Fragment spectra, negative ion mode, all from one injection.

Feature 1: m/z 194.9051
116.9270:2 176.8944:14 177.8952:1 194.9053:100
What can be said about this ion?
Likely inorganic or metal-containing ion. RT = 10.7 min Collision energy 30.

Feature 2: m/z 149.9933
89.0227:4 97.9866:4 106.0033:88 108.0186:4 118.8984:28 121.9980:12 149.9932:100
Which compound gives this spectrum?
Likely formula C5HN3O3 ([M-H]-, ion C5N3O3-). RT = 10.8 min Collision energy 30.
Assigned peaks: 106.0033 = C4N3O- (CO2 lost); 121.9980 = C4N3O2- (CO lost); 149.9932 = precursor
Possible structures for C5HN3O3 [M-H]- (probability): [1,3]oxazolo[5,4-d]pyrimidine-2,5-dione, O=C1N=CC2=NC(=O)OC2=N1 0.06; [1,2]oxazolo[3,4-d]pyridazine-3,7-dione, O=C1N=NC=C2C(=O)ON=C12 0.05; something else 0.89

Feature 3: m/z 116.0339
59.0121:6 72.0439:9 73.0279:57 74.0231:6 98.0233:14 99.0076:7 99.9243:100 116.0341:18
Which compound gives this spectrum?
Composition C4H6NO3-; not identified further. The spectrum may be mixed. RT = 10.8 min Collision energy 30.

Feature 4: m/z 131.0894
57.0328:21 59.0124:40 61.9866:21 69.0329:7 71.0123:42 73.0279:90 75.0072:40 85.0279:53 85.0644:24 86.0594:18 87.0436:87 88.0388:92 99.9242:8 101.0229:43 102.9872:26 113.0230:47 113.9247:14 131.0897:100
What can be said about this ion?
No confident match or formula. The spectrum may be mixed. RT = 10.8 min Collision energy 30.

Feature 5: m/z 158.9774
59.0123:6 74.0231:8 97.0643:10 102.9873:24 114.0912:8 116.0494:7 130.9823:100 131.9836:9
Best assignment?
Reads as magnesium adduct ion (MgC3H3O6-). This scan alone may not settle the call. The spectrum may be mixed. RT = 10.7 min Collision energy 30.

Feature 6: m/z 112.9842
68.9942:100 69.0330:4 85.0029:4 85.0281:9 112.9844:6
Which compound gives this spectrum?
Likely Trifluoroacetic acid, O=C(O)C(F)(F)F (C2HF3O2, [M-H]-). Likely class: Carboxylic acids and derivatives. RT = 10.8 min Collision energy 30.
Assigned peaks: 68.9942 = CF3- (CO2 lost); 112.9844 = precursor
Possible structures for C2HF3O2 [M-H]- (probability): Trifluoroacetic acid, O=C(O)C(F)(F)F 0.81; something else 0.19

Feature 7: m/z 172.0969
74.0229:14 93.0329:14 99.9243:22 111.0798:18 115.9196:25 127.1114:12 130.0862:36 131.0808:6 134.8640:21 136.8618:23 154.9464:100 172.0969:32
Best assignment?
Likely formula C8H15NO3 ([M-H]-, ion C8H14NO3-). Much of the strong signal is not assigned to this ion. The spectrum may be mixed. RT = 10.8 min Collision energy 30.

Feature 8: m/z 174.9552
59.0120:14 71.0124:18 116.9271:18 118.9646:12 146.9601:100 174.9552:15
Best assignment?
Likely inorganic or metal-containing ion. RT = 10.7 min Collision energy 30.

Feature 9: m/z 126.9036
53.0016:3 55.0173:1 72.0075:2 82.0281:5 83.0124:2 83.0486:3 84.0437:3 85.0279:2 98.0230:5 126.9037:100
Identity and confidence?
No confident match or formula. The spectrum may be mixed. RT = 10.7 min Collision energy 30.

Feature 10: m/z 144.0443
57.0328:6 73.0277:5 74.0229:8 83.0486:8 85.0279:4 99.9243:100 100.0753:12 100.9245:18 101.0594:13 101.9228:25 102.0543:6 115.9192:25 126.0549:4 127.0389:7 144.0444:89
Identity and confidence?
No confident match or formula. The spectrum may be mixed. RT = 10.7 min Collision energy 30.

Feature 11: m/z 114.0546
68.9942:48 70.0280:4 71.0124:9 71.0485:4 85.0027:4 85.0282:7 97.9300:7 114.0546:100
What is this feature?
Composition C5H8NO2-; not identified further. RT = 10.7 min Collision energy 30.

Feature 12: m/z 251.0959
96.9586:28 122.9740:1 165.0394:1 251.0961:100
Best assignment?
Likely formula C10H20O5S ([M-H]-, ion C10H19O5S-). Likely class: Organic sulfonic acids and derivatives. This scan alone may not settle the call. RT = 10.7 min Collision energy 30.
Assigned peaks: 96.9586 = HO4S- (C10H18O lost); 122.9740 = C2H3O4S- (C8H16O lost); 251.0961 = precursor
Possible structures for C10H20O5S [M-H]- (probability): 2-octoxy-2-oxoethanesulfonic acid, CCCCCCCCOC(=O)CS(=O)(=O)O 0.42; 2-(6-methylheptoxy)-2-oxoethanesulfonic acid, CC(C)CCCCCOC(=O)CS(=O)(=O)O 0.05; CCCCC(CC)COC(=O)CS(=O)(=O)O (in silico) 0.05; something else 0.48

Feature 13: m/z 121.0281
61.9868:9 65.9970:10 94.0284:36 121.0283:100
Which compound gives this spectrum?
Ion formula probably C7H5O2-. RT = 10.8 min Collision energy 30.

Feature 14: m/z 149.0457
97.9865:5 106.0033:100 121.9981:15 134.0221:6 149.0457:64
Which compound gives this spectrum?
Ion formula probably C5H9O5-. Another ion of the same compound would help confirm this. Much of the strong signal is not assigned to this ion. RT = 10.8 min Collision energy 30.

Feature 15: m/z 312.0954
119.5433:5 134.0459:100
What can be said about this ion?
Ion formula probably C11H14N5O6-. RT = 10.7 min Collision energy 30.

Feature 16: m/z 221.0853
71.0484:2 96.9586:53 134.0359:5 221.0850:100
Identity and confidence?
Likely formula C9H18O4S ([M-H]-, ion C9H17O4S-). Likely class: Organic sulfuric acids and derivatives. RT = 10.7 min Collision energy 30.
Assigned peaks: 71.0484 = C4H7O- (C5H10O3S lost); 96.9586 = HO4S- (C9H16 lost); 221.0850 = precursor

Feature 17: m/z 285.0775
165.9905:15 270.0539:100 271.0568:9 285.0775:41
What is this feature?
Reads as iron adduct ion (FeC13H20NONa-). RT = 10.8 min Collision energy 30.

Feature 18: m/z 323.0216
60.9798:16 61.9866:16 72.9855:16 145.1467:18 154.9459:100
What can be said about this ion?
Likely inorganic or metal-containing ion. RT = 10.8 min Collision energy 30.

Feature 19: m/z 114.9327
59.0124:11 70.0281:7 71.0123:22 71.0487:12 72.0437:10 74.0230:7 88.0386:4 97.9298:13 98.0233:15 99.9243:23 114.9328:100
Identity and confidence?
Unknown. The spectrum may be mixed. RT = 10.7 min Collision energy 30.

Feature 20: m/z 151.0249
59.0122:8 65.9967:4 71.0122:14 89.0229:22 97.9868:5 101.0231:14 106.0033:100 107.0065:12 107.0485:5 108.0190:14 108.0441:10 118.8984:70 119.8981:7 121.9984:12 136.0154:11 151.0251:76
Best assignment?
Neutral losses: CH3NO to 106.0033. Fragments with one fitting formula: 89.0229 C3H5O3-, 71.0122 C3H3O2-, 59.0122 C2H3O2-. Often a marker: 89.0229 (lactate); isomers are possible. The spectrum may be mixed. RT = 10.8 min Collision energy 30.

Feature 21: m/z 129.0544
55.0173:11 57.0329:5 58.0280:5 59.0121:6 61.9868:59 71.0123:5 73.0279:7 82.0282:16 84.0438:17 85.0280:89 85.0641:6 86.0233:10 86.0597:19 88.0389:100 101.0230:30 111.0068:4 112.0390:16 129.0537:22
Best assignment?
Neutral losses: C2H4 to 101.0230. Fragments with one fitting formula: 88.0389 C3H6NO2-, 86.0233 C3H4NO2-, 73.0279 C3H5O2-, 59.0121 C2H3O2-, 57.0329 C3H5O-, 55.0173 C3H3O-. The spectrum may be mixed. RT = 10.8 min Collision energy 30.

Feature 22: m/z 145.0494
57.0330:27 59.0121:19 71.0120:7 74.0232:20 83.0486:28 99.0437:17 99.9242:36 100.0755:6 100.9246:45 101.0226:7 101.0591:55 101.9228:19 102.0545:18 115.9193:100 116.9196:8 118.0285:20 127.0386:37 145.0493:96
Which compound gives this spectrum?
Neutral losses: H2O to 127.0386, CO2 to 101.0591, CH2O2 to 99.0437. Fragments with one fitting formula: 74.0232 C2H4NO2-, 71.0120 C3H3O2-, 59.0121 C2H3O2-, 57.0330 C3H5O-. Often a marker: 74.0232 (glycinate); isomers are possible. RT = 10.8 min Collision energy 30.

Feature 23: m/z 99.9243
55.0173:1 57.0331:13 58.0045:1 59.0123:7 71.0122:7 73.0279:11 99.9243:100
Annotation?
Unassigned. RT = 10.8 min Collision energy 30.

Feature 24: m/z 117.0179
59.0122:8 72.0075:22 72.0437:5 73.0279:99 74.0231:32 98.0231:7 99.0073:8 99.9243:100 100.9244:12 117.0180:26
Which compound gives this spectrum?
Composition C4H5O4-; not identified further. This scan alone may not settle the call. The spectrum may be mixed. RT = 10.8 min Collision energy 30.

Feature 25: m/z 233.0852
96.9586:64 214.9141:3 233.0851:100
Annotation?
Ion formula probably C10H17O4S-. Another ion of the same compound would help confirm this. RT = 10.7 min Collision energy 30.
Assigned peaks: 96.9586 = HO4S- (C10H16 lost); 233.0851 = precursor

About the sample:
Organism or sample type: Mus musculus
Acquired on: Thermo Q Exactive Orbitrap
Study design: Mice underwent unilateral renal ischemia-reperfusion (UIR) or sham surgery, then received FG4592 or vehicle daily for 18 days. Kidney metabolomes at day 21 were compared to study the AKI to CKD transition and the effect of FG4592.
Strain: C57BL/6
Material: kidney
Method: negative mode
Treatment: unilateral ischemia-reperfusion (UIR)
Time: day 21 after surgery
Title: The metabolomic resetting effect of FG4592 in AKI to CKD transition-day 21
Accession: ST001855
